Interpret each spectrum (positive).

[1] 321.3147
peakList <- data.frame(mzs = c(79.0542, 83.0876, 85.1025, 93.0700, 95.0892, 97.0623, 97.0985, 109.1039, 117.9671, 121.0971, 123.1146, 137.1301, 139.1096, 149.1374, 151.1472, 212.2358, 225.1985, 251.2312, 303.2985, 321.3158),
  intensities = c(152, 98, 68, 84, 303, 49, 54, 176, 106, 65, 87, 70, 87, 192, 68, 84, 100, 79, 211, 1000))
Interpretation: Ion formula C22H41O+; adduct and structure open. This scan alone may not settle the call. Eluted at 7.5 min.

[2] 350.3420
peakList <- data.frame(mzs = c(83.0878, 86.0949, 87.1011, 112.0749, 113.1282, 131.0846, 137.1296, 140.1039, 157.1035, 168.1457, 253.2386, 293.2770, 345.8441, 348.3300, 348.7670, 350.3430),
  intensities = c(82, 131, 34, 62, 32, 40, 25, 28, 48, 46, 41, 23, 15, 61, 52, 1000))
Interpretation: Ion formula probably C23H44NO+. This scan alone may not settle the call. Eluted at 7.5 min.

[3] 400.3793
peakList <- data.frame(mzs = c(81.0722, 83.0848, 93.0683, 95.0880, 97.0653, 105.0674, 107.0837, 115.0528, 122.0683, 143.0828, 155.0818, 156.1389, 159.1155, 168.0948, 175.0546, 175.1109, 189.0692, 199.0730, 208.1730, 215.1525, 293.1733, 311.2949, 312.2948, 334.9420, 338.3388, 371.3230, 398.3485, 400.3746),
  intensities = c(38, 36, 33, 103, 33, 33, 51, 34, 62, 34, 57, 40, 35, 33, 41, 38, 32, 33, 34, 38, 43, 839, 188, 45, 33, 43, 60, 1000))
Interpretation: Small ions: 155.0818 C7H11N2O2+. Formula candidates: C24H50NO3+ 0.43. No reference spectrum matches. Eluted at 7.5 min.

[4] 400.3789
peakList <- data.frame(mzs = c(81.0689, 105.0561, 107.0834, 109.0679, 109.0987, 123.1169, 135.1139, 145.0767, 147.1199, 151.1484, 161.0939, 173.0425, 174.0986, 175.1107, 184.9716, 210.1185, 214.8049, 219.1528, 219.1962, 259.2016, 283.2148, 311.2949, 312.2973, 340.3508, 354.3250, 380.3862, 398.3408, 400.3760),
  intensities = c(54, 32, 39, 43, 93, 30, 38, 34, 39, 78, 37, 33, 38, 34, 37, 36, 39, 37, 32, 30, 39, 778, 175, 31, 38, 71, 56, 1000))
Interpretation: Small ions: 151.1484 C11H19+. Formula candidates: C24H50NO3+ 0.08. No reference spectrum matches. Eluted at 7.5 min.

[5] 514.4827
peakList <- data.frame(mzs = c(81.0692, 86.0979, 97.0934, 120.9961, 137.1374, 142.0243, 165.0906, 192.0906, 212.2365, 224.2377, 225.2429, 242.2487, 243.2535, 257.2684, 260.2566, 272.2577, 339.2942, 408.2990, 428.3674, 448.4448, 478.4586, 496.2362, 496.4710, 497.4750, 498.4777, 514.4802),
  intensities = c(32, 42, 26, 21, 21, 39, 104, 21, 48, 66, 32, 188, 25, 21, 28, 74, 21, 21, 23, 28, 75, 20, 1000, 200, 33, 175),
  ann = c(NA, NA, NA, NA, NA, NA, "C10H13O2+", NA, "C14H30N+", "C15H30N+", NA, "C15H32NO+", NA, NA, NA, "C16H34NO2+", NA, NA, NA, NA, NA, NA, "C31H62NO3+", NA, NA, "C31H64NO4+ precursor"))
Interpretation: A weak lead: Cer 31:0;O3, C31H63NO4, [M+H]+. Confidence 0.63. Eluted at 7.7 min.

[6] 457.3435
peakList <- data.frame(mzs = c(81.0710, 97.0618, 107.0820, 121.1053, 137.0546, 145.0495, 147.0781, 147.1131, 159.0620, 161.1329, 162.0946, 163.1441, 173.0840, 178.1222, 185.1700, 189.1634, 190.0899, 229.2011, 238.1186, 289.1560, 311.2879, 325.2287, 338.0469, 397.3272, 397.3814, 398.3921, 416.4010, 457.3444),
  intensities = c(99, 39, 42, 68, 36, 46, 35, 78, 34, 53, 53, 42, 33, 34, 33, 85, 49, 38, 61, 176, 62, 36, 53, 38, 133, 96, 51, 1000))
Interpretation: Small ions: 163.1441 C7H19N2O2+, 161.1329 C12H17+, 147.1131 C6H15N2O2+, 107.0820 C3H11N2O2+. No formula scored well. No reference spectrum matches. Eluted at 7.7 min.

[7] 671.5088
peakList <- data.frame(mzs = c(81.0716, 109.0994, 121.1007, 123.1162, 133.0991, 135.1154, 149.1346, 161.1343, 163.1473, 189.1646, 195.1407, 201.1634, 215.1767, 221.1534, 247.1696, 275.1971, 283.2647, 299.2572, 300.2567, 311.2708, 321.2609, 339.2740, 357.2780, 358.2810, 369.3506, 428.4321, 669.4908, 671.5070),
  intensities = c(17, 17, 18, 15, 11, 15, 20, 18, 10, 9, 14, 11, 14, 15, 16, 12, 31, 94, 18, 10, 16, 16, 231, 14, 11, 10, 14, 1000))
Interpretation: Small ions: 123.1162 C9H15+, 121.1007 C9H13+. No formula scored well. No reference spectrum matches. Eluted at 7.8 min.

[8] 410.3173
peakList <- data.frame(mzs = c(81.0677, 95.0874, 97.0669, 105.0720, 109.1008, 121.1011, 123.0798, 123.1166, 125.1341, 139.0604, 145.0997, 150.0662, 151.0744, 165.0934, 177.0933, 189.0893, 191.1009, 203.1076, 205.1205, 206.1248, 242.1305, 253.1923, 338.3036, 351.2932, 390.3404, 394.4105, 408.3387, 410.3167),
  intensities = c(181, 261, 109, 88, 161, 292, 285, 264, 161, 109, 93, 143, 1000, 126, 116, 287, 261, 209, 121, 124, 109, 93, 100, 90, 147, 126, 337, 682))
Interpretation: Small ions: 123.1166 C9H15+, 121.1011 C9H13+, 109.1008 C8H13+. No formula scored well. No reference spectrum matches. Eluted at 7.8 min.

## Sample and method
Species: Homo sapiens
Instrument: maXis
Preparation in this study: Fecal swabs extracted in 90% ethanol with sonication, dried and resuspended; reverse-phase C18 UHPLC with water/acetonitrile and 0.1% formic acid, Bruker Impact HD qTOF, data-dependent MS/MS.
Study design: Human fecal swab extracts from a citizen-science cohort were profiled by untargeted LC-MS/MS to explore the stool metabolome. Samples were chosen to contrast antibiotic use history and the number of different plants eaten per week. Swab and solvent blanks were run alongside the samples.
Material: feces (swab extract)
Extract: 90% ethanol
Project: AMG 500 09202016
Repository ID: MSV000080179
